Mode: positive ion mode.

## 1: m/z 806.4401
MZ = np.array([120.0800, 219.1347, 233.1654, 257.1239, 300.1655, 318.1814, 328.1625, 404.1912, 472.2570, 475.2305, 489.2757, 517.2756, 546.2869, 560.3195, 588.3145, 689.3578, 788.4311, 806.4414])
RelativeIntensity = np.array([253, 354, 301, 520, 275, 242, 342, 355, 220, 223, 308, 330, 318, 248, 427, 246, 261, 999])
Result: Best ion formula, uncertain: C37H60N9O11+. Estimated probability 0.71. tR 3.4 min.
Peak assignments: 120.0800 = C8H10N+ | 233.1654 = C14H21N2O+ | 300.1655 = C11H26NO8+ | 318.1814 = C17H24N3O3+ | 404.1912 = C18H30NO9+ | 546.2869 = C22H40N7O9+ | 788.4311 = C37H58N9O10+ (H2O lost) | 806.4414 = C37H60N9O11+ precursor

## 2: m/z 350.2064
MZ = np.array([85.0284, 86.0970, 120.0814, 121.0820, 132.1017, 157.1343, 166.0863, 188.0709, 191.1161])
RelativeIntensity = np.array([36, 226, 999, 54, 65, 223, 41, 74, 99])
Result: Ion C18H28N3O4+, likely [M+H]+ of C18H27N3O4; structure open. Estimated probability 1.00. tR 3.5 min.
Candidates for C18H27N3O4 [M+H]+, with the chance of each: Phe-Ala-Ile, CCC(C)C(NC(=O)C(C)NC(=O)C(N)Cc1ccccc1)C(=O)O: 10% | Ala-Phe-Leu, CC(C)CC(NC(=O)C(Cc1ccccc1)NC(=O)C(C)N)C(=O)O: 5% | something else: 85%
Peak assignments: 86.0970 = C5H12N+ | 120.0814 = C8H10N+ | 132.1017 = C6H14NO2+ | 157.1343 = C8H17N2O+ | 166.0863 = C9H12NO2+ | 188.0709 = C11H10NO2+

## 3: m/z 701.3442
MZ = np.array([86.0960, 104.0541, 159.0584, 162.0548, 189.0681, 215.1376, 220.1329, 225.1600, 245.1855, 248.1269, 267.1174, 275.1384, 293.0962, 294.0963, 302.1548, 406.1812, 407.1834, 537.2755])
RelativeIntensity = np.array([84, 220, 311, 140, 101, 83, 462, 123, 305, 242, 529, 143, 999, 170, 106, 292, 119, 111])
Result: Ranked ion formulas (unconfirmed): C40H48F2N4O3P+, score 0.31; C37H49F3N4O4P+, score 0.19. By mass alone: 86.0960 C5H12N+. tR 3.6 min.

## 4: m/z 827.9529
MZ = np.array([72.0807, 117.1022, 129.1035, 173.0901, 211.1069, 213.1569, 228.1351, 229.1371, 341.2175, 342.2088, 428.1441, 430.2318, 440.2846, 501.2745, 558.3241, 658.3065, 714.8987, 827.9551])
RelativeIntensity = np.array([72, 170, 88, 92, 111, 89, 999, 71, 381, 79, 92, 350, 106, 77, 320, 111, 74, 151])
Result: By mass alone: 117.1022 C5H13N2O+, 72.0807 C4H10N+. tR 3.6 min.

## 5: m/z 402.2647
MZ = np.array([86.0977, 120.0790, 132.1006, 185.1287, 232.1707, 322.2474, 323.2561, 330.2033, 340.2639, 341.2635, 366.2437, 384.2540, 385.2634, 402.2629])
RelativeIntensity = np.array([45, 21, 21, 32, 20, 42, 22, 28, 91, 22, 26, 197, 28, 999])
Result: Best ion formula, uncertain: C24H36NO4+. A better scan would help confirm this. Estimated probability 0.83. tR 3.7 min.
Candidates for C24H35NO4 [M+H]+, with the chance of each: Aspochalasin D, CC1=CC2C=C(C)C(C)C3C(CC(C)C)N=C(O)C23C(=O)C=CC(O)C(O)CC1: 12% | Aspochalasin S, CC1=CC2C=C(C)C(C)C3C(CC(C)C)NC(=O)C23C(=O)CC(O)C(=O)CCC1: 4% | Aspochalasin P, CC1=CC2C=C(C)C(C)C3C(CC(C)C)NC(=O)C23C(=O)CCC(=O)C(O)CC1: 3% | something else: 81%
Peak assignments: 232.1707 = C15H22NO+ | 340.2639 = C23H34NO+ (CH2O3 lost) | 366.2437 = C24H32NO2+ (2 H2O lost) | 384.2540 = C24H34NO3+ (H2O lost) | 402.2629 = C24H36NO4+ precursor

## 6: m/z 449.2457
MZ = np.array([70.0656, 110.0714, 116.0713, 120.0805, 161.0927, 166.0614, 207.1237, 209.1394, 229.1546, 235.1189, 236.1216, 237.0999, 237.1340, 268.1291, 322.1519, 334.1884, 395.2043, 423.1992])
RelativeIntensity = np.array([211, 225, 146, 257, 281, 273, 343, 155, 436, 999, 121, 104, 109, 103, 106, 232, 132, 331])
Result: Reads as magnesium adduct ion (MgC17H37N4O8+). Estimated probability 0.81. tR 3.7 min.

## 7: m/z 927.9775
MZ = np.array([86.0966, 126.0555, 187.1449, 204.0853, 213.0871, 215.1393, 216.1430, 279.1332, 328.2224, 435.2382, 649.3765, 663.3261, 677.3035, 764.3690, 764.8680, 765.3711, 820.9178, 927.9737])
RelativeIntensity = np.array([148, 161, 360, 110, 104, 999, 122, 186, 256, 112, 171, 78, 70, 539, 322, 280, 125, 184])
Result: By mass alone: 126.0555 C6H8NO2+, 86.0966 C5H12N+. tR 3.8 min.

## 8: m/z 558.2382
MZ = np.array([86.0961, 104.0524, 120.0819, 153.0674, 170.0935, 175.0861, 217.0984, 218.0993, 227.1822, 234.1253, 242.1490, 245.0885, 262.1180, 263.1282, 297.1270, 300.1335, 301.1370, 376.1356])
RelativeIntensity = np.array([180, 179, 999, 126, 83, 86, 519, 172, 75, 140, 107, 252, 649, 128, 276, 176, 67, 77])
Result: The ion is C27H36N5O6S+. Likely class: Polypeptides. Estimated probability 1.00. tR 3.9 min.
Peak assignments: 86.0961 = C5H12N+ | 104.0524 = C4H10NS+ | 175.0861 = C10H11N2O+ | 227.1822 = C14H27S+ | 234.1253 = C14H18O3+• | 245.0885 = C8H13N4O5+ | 262.1180 = C13H16N3O3+

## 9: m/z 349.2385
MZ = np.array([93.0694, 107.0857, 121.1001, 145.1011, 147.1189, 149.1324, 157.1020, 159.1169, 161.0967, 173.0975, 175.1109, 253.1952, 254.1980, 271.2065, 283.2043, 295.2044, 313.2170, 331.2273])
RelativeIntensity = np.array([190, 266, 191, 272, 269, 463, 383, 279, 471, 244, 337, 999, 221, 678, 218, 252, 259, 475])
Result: Ion C21H33O4+, likely [M+H]+ of C21H32O4; structure open. Estimated probability 0.80. tR 3.9 min.
Candidates for C21H32O4 [M+H]+, with the chance of each: CC(=O)C1(O)CCC2C3CCC4CC(O)CCC4(C)C3C(=O)CC21C: 44% | Alfadolone, CC12CC(=O)C3C(CCC4CC(O)CCC43C)C1CCC2C(=O)CO: 30% | CC(=O)C1(O)CCC2C3CC(=O)C4CC(O)CCC4(C)C3CCC21C: 6% | something else: 20%
Peak assignments: 93.0694 = C7H9+ | 107.0857 = C8H11+ | 145.1011 = C11H13+ | 149.1324 = C11H17+ | 157.1020 = C12H13+ | 159.1169 = C12H15+ | 161.0967 = C11H13O+ | 175.1109 = C12H15O+ | 253.1952 = C19H25+ (C2H8O4 lost) | 271.2065 = C19H27O+ (C2H6O3 lost) | 313.2170 = C21H29O2+ (2 H2O lost) | 331.2273 = C21H31O3+ (H2O lost)

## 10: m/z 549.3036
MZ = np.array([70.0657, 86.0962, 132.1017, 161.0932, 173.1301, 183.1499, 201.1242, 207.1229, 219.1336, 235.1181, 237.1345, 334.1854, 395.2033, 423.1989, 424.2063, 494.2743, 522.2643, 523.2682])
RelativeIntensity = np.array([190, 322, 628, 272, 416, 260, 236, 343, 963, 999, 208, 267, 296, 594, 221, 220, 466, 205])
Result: By mass alone: 132.1017 C6H14NO2+, 86.0962 C5H12N+, 70.0657 C4H8N+. tR 4.1 min.

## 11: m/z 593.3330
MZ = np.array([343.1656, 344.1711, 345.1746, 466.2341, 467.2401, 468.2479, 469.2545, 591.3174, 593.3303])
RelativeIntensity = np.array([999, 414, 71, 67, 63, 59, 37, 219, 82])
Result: Ion C33H45N4O6+, likely [M+H]+ of C33H44N4O6; structure open. Likely class: Tetrapyrroles and derivatives. Estimated probability 0.86. tR 4.3 min.
Candidates for C33H44N4O6 [M+H]+, with the chance of each: CCC1=C(C)C(=O)NC1CC1=NC(=Cc2[nH]c(CC3NC(=O)C(CC)C3C)c(C)c2CCC(=O)O)C(CCC(=O)O)=C1C (in silico): 12% | CCC=C(C)C(Cc1[nH]c(C=C2N=C(CC3NC(=O)C(C)=C3CC)C(C)=C2CCC(=O)O)c(CCC(=O)O)c1C)NC=O: 4% | something else: 84%
Peak assignments: 343.1656 = C19H23N2O4+ | 466.2341 = C26H32N3O5+ | 468.2479 = C26H34N3O5+ | 593.3303 = C33H45N4O6+ precursor

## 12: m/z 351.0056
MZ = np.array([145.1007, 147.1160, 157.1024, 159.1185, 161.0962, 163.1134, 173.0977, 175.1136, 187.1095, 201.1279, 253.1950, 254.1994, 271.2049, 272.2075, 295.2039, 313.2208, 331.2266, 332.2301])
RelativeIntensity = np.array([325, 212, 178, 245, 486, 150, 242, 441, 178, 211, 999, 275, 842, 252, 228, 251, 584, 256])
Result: By mass alone: 145.1007 C11H13+. tR 4.4 min.

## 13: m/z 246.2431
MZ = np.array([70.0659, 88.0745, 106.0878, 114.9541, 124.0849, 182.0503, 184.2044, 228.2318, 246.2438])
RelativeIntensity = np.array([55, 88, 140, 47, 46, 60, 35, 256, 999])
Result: The ion is C14H32NO2+. A better scan would help confirm this. tR 4.6 min.

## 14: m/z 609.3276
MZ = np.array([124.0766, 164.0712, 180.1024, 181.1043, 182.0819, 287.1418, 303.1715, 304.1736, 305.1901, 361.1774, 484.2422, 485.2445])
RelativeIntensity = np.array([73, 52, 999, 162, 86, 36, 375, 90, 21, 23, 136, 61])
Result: Ion C33H45N4O7+, likely [M+H]+ of C33H44N4O7; structure open. Estimated probability 0.86. tR 4.7 min.
Candidates for C33H44N4O7 [M+H]+, with the chance of each: CCC1=C(C)C(Cc2[nH]c(Cc3[nH]c(CC4NC(=O)C(C)=C4CCO)c(C)c3CCC(=O)O)c(CCC(=O)O)c2C)NC1=O: 30% | CC=C1C(=O)NC(Cc2[nH]c(Cc3[nH]c(=CC4NC(=O)C(C)C4CC)c(=CO)c3CCC(=O)O)c(CCC(=O)O)c2C)C1C: 4% | CCC1C(=O)NC(Cc2[nH]c(Cc3[nH]c(C=C4NC(=O)C(C)C4CC)c(C)c3CCC(=O)O)c(CCC(=O)O)c2C)C1=CO: 4% | something else: 62%
Peak assignments: 124.0766 = C7H10NO+ | 164.0712 = C9H10NO2+ | 180.1024 = C10H14NO2+ | 182.0819 = C9H12NO3+ | 303.1715 = C17H23N2O3+

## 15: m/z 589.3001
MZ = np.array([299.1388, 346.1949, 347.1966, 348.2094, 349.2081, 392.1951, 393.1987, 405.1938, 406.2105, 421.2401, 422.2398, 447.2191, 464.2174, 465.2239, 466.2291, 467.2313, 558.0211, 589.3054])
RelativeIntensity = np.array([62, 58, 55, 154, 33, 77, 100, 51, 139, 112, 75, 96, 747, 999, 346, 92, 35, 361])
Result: Ion C33H41N4O6+, likely [M+H]+ of C33H40N4O6; structure open. tR 4.8 min.

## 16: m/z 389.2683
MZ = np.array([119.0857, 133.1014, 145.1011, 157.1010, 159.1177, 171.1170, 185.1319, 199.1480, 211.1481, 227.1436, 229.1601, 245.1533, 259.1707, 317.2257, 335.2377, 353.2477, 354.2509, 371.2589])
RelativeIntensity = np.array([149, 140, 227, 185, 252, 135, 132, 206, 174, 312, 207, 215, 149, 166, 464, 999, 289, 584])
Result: [M+H-2H2O]+ of C24H40O6; a weak lead is 2b-Hydroxycholate, CC(CCC(=O)O)C1CCC2C3C(O)CC4CC(O)C(O)CC4(C)C3CC(O)C12C or something close to it. Likely class: Steroids and steroid derivatives. Estimated probability 0.58. tR 4.8 min.
Peak assignments: 119.0857 = C9H11+ | 133.1014 = C10H13+ | 145.1011 = C11H13+ | 157.1010 = C12H13+ | 159.1177 = C12H15+ | 171.1170 = C13H15+ | 185.1319 = C14H17+ | 199.1480 = C15H19+ | 211.1481 = C16H19+ | 227.1436 = C16H19O+ | 245.1533 = C16H21O2+ | 317.2257 = C24H29+ (H8O4 lost) | 335.2377 = C24H31O+ (3 H2O lost) | 353.2477 = C24H33O2+ (2 H2O lost) | 371.2589 = C24H35O3+ (H2O lost)

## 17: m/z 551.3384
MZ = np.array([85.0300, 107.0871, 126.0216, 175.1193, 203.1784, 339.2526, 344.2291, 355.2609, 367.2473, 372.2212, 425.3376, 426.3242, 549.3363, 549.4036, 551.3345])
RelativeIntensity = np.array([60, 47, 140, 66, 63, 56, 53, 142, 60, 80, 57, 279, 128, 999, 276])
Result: Best ion formula, uncertain: C26H51N2O8S+. A better scan would help confirm this. tR 4.9 min.

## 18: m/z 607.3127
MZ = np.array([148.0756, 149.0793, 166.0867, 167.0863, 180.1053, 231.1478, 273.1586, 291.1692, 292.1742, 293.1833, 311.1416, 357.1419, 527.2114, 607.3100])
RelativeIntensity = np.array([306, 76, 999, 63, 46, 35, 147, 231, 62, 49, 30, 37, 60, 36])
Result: Ion C33H43N4O7+, likely [M+H]+ of C33H42N4O7; structure open. Estimated probability 0.72. tR 4.9 min.
Peak assignments: 148.0756 = C9H10NO+ | 166.0867 = C9H12NO2+ | 167.0863 = C13H11+ | 607.3100 = C33H43N4O7+ precursor

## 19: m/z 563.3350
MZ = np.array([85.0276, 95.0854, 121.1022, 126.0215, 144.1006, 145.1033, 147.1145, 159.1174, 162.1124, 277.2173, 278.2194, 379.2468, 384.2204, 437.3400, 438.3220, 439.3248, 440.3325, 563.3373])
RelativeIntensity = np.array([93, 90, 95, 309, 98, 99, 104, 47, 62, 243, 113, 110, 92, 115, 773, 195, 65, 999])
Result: Best ion formula, uncertain: C27H51N2O8S+. Estimated probability 0.72. tR 5.0 min.
Candidates for C27H50N2O8S [M+H]+, with the chance of each: C[N+](C)(C)CC(CC(=O)[O-])OC(=O)CCCCCCCC=CCCCCCCCC(=O)NCCS(=O)(=O)O (in silico): 18% | something else: 82%
Peak assignments: 85.0276 = C4H5O2+ | 95.0854 = C7H11+ | 121.1022 = C9H13+ | 126.0215 = C2H8NO3S+ | 159.1174 = C12H15+ | 162.1124 = C7H16NO3+ | 277.2173 = C18H29O2+ | 379.2468 = C22H35O5+ | 384.2204 = C20H34NO4S+ | 438.3220 = C25H44NO5+ | 563.3373 = C27H51N2O8S+ precursor

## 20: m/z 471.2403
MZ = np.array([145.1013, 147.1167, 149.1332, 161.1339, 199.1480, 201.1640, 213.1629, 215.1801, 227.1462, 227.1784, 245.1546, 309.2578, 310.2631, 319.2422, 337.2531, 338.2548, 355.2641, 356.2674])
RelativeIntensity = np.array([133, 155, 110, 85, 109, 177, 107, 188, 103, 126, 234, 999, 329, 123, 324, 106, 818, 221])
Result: Ion C24H39O7S+, likely [M+H]+ of C24H38O7S; structure open. Estimated probability 0.84. tR 5.1 min.
Candidates for C24H38O7S [M+H]+, with the chance of each: CC(CCC(=O)O)C1CCC2C3CCC4CC(OS(=O)(=O)O)CCC4(C)C3CC(=O)C12C (in silico): 13% | something else: 87%
Peak assignments: 145.1013 = C11H13+ | 147.1167 = C11H15+ | 149.1332 = C11H17+ | 199.1480 = C15H19+ | 201.1640 = C15H21+ | 215.1801 = C16H23+ | 227.1462 = C13H23OS+ | 245.1546 = C16H21O2+ | 309.2578 = C23H33+

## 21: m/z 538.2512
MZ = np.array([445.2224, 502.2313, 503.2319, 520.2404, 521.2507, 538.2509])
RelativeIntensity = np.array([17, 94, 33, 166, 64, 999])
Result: Ranked ion formulas (unconfirmed): C27H37N3NaO7+, score 0.17. Losses from the precursor: H2O to 520.2404, 2 H2O to 502.2313. tR 5.2 min.

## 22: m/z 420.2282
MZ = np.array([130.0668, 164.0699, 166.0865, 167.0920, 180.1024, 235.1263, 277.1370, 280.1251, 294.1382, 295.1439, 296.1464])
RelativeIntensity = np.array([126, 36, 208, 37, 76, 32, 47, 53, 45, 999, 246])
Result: Best ion formula, uncertain: C25H30N3O3+. Estimated probability 0.61. tR 5.2 min.
Peak assignments: 166.0865 = C9H12NO2+ | 180.1024 = C10H14NO2+ | 295.1439 = C18H19N2O2+

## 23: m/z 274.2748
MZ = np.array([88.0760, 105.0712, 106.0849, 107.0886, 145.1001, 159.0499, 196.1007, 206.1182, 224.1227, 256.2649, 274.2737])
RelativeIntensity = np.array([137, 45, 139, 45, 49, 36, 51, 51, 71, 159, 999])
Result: Ion C16H36NO2+, likely [M+H]+ of C16H35NO2; structure open. tR 5.4 min.

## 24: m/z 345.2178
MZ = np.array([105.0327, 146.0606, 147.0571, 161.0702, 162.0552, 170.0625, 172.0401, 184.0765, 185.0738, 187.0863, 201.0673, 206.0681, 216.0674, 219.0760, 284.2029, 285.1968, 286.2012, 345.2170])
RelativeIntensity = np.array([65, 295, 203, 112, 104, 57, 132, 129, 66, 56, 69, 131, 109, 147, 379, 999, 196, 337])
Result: Ion C20H29N2O3+, likely [M+H]+ of C20H28N2O3; structure open. Estimated probability 0.85. tR 5.5 min.
Peak assignments: 105.0327 = C7H5O+ | 146.0606 = C9H8NO+ | 161.0702 = C9H9N2O+ | 162.0552 = C9H8NO2+ | 172.0401 = C10H6NO2+ | 184.0765 = C12H10NO+ | 187.0863 = C11H11N2O+ | 206.0681 = C10H10N2O3+• | 219.0760 = C11H11N2O3+ | 285.1968 = C18H25N2O+ (C2H4O2 lost) | 345.2170 = C20H29N2O3+ precursor

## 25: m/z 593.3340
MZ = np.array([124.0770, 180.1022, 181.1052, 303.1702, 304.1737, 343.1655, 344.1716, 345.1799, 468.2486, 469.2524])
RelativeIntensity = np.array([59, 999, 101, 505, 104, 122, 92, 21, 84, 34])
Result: Tentatively Urobilinogen, CCC1=C(C)C(Cc2[nH]c(Cc3[nH]c(CC4NC(=O)C(C)=C4CC)c(C)c3CCC(=O)O)c(CCC(=O)O)c2C)NC1=O (C33H44N4O6, [M+H]+). Estimated probability 0.65. tR 5.5 min.
Candidates for C33H44N4O6 [M+H]+, with the chance of each: Urobilinogen, CCC1=C(C)C(Cc2[nH]c(Cc3[nH]c(CC4NC(=O)C(C)=C4CC)c(C)c3CCC(=O)O)c(CCC(=O)O)c2C)NC1=O: 65% | CCC1=C(C)C(Cc2[nH]c(Cc3[nH]c(CC4NC(=O)C(CC)=C4C)c(C)c3CCC(=O)O)c(CCC(=O)O)c2C)NC1=O: 6% | something else: 29%
Peak assignments: 180.1022 = C10H14NO2+ | 303.1702 = C17H23N2O3+ | 343.1655 = C19H23N2O4+ | 468.2486 = C26H34N3O5+

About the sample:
Source: Acinonyx jubatus
MS platform: maXis
Preparation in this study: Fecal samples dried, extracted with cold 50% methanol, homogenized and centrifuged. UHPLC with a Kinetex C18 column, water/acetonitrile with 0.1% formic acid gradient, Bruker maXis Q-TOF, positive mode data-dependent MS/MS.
Sample: method: C18 UHPLC, maXis Q-TOF, positive mode; treatment: diet transition phase 2; material: feces; extract: 50% methanol
Study: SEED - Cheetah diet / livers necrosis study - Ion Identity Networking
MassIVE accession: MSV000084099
